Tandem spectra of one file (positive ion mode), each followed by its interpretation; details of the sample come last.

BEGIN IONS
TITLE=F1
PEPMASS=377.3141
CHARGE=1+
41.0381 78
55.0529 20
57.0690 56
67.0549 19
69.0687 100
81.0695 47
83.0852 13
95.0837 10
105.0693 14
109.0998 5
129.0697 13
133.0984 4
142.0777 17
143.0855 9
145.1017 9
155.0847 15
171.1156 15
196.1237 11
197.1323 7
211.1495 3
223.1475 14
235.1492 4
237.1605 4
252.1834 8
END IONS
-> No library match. Candidate ion formulas, none certain: C23H41N2O2+ (score 0.35, explains 85%). By mass alone: 155.0847 C12H11+, 145.1017 C11H13+, 143.0855 C11H11+, 129.0697 C10H9+, 105.0693 C8H9+, 83.0852 C6H11+, 81.0695 C6H9+, 69.0687 C5H9+, 67.0549 C5H7+, 57.0690 C4H9+, 41.0381 C3H5+. RT 12.5 min.

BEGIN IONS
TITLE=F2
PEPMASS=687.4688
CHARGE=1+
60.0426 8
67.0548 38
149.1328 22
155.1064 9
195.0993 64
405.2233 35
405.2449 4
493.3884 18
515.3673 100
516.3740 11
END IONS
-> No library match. No formula scored well. By mass alone: 149.1328 C11H17+, 67.0548 C5H7+. RT 13.1 min.

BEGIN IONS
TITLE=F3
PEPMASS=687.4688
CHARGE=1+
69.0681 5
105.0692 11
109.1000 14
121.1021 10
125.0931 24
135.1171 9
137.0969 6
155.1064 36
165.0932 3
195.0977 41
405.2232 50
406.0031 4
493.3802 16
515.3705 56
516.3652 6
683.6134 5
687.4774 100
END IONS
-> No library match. No formula scored well. By mass alone: 137.0969 C9H13O+, 135.1171 C10H15+, 105.0692 C8H9+. RT 12.9 min.

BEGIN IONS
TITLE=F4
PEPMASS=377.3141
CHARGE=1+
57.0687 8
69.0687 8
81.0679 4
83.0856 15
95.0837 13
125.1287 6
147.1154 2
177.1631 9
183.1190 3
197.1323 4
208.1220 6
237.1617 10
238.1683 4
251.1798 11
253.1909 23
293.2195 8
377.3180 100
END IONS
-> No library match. No formula scored well. By mass alone: 83.0856 C6H11+, 69.0687 C5H9+, 57.0687 C4H9+. RT 12.5 min.

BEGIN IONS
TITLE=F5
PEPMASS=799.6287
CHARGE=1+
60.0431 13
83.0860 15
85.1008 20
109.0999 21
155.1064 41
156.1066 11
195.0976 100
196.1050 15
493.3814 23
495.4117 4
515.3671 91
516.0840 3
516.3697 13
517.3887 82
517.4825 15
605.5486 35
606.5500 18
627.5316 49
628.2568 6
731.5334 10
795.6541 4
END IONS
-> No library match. No formula scored well. By mass alone: 85.1008 C6H13+, 83.0860 C6H11+. RT 13.1 min.

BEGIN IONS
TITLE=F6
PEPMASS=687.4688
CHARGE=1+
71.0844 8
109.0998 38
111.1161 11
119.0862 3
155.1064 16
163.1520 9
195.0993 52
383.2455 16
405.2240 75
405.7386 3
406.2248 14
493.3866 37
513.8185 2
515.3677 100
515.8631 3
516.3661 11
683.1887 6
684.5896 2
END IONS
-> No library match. No formula scored well. By mass alone: 111.1161 C8H15+, 71.0844 C5H11+. RT 13.0 min.

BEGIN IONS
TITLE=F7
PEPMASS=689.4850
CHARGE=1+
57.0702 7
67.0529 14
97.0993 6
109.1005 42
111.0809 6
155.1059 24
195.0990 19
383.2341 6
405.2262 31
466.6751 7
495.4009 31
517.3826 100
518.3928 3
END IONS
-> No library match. No formula scored well. By mass alone: 111.0809 C7H11O+, 109.1005 C8H13+, 57.0702 C4H9+. RT 13.2 min.

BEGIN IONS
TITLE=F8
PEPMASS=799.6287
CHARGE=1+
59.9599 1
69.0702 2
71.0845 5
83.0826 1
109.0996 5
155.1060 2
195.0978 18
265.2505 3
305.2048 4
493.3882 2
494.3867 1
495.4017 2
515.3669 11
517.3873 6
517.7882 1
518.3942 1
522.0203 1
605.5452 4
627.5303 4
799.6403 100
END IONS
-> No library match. No formula scored well. By mass alone: 71.0845 C5H11+, 69.0702 C5H9+. RT 13.2 min.

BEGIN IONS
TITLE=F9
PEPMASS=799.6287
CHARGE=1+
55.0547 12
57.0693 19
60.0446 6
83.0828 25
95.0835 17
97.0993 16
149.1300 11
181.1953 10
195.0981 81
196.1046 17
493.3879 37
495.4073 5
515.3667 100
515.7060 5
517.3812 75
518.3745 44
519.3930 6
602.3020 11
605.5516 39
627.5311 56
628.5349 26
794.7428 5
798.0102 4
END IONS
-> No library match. No formula scored well. By mass alone: 60.0446 C2H6NO+, 57.0693 C4H9+, 55.0547 C4H7+. RT 13.2 min.

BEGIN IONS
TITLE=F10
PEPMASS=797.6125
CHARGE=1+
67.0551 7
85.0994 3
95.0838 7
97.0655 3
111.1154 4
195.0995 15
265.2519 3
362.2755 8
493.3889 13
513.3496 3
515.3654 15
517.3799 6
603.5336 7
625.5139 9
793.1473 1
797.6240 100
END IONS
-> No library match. No formula scored well. By mass alone: 97.0655 C6H9O+, 67.0551 C5H7+. RT 12.8 min.

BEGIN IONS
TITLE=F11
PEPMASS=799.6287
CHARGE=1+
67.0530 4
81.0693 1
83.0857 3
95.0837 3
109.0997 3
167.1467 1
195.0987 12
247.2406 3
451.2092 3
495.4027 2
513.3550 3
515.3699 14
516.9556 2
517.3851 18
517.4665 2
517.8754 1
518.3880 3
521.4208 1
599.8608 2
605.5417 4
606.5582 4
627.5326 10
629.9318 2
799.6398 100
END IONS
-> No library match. No formula scored well. By mass alone: 83.0857 C6H11+, 81.0693 C6H9+. RT 13.2 min.

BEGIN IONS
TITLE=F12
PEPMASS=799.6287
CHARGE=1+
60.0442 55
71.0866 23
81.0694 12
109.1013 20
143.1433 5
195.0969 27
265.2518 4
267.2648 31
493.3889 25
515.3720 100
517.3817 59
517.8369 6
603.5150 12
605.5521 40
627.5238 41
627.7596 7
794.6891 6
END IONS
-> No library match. No formula scored well. By mass alone: 109.1013 C8H13+, 81.0694 C6H9+, 60.0442 C2H6NO+. RT 13.1 min.

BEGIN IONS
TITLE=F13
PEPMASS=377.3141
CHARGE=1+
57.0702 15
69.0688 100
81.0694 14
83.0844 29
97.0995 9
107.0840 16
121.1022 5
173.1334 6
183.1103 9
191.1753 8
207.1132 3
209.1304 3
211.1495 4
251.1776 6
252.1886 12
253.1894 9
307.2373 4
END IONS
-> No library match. Candidate ion formulas, none certain: C23H41N2O2+ (score 0.35, explains 57%). By mass alone: 83.0844 C6H11+, 81.0694 C6H9+, 69.0688 C5H9+, 57.0702 C4H9+. RT 12.5 min.

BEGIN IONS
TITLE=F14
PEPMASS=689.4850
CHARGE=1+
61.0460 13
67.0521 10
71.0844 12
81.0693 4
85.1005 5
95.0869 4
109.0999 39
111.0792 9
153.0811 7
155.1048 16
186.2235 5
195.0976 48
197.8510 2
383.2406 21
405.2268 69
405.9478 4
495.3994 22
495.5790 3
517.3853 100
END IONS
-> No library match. No formula scored well. By mass alone: 85.1005 C6H13+, 71.0844 C5H11+. RT 13.2 min.

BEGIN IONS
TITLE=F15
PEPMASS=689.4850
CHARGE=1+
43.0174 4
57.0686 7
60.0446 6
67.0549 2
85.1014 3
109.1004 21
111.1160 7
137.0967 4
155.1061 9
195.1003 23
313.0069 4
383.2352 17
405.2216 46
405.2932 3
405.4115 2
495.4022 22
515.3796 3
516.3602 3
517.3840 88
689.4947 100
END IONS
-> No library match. No formula scored well. By mass alone: 111.1160 C8H15+, 109.1004 C8H13+, 60.0446 C2H6NO+. RT 13.2 min.

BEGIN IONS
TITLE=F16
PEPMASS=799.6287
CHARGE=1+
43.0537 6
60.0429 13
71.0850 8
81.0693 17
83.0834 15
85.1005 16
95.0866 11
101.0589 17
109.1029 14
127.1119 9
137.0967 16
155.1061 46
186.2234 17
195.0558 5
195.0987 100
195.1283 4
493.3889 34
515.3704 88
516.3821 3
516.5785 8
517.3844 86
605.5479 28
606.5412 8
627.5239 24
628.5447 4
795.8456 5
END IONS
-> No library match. No formula scored well. By mass alone: 137.0967 C9H13O+, 127.1119 C8H15O+, 85.1005 C6H13+, 81.0693 C6H9+, 71.0850 C5H11+, 43.0537 C3H7+. RT 13.3 min.

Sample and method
Organism or sample type: Penicillium atrosanguineum
Acquired on: 6545 Q-TOF LC/MS
Study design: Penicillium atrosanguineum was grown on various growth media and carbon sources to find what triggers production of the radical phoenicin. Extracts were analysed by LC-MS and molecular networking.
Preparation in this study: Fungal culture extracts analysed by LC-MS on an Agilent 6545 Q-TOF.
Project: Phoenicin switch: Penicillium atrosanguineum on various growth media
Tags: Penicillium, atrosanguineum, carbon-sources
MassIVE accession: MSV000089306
